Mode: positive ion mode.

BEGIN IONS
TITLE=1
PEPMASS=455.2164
215.140 100 C10H19N2O3+
70.066 14 C4H8N+
216.145 13
167.083 8 C8H11N2O2+
84.044 8 C4H6NO+
169.135 8 C9H17N2O+
149.062 5
195.079 5 C14H11O+
213.087 5 C9H13N2O4+
261.067 4
END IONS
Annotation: Ion C20H31N4O8+, likely [M+H]+ of C20H30N4O8; structure open. Class: Polypeptides. This scan alone may not settle the call. Confidence 0.92. RT = 139 s.
Ranked candidates for C20H30N4O8 [M+H]+: CC(C)C(NC(=O)C1CCCN1C(=O)C(CCC(=O)O)NC(=O)C1CCC(=O)N1)C(=O)O (in silico): 0.20; something else: 0.80

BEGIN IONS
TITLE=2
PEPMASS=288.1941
86.097 100 C5H12N+
129.103 29 C6H13N2O+
118.086 26 C5H12NO2+
175.111 18
157.097 7 C7H13N2O2+
72.083 7
87.099 7
197.015 6
171.112 6 C8H15N2O2+
143.120 6
END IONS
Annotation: [M+H]+ of C13H25N3O4; a weak lead is Ile-Gly-Val, CCC(C)C(N)C(=O)NCC(=O)NC(C(=O)O)C(C)C or something close to it. Confidence 0.55. RT = 145 s.
Ranked candidates for C13H25N3O4 [M+H]+: Ile-Gly-Val, CCC(C)C(N)C(=O)NCC(=O)NC(C(=O)O)C(C)C: 0.55; Leu-Gly-Val, CC(C)CC(N)C(=O)NCC(=O)NC(C(=O)O)C(C)C: 0.06; something else: 0.39

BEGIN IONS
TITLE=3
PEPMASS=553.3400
244.133 100 C15H18NO2+
337.108 78
239.127 73
211.147 34 C16H19+
183.151 29 C10H19N2O+
550.203 23
553.340 18 C26H45N6O7+ precursor
338.112 16
147.078 14 C5H11N2O3+
245.134 13
END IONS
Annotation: Ion C26H45N6O7+, likely [M+H]+ of C26H44N6O7; structure open. This scan alone may not settle the call. Confidence 0.86. RT = 174 s.
Ranked candidates for C26H44N6O7 [M+H]+: CC(C)CC(N)C(=O)N1CCCC1C(=O)NC(C(=O)N1CCCC1C(=O)NC(CCC(N)=O)C(=O)O)C(C)C: 0.43; CCC(C)C(N)C(=O)N1CCCC1C(=O)NC(C(=O)N1CCCC1C(=O)NC(CCC(N)=O)C(=O)O)C(C)C (in silico): 0.05; something else: 0.52

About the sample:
Organism or sample type: Homo sapiens
MS platform: maXis
Preparation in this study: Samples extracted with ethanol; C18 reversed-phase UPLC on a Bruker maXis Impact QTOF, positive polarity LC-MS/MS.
Material: oral cavity swab
Clinical group: healthy late preterm infant
Method: C18 RP-UPLC maXis Impact positive mode
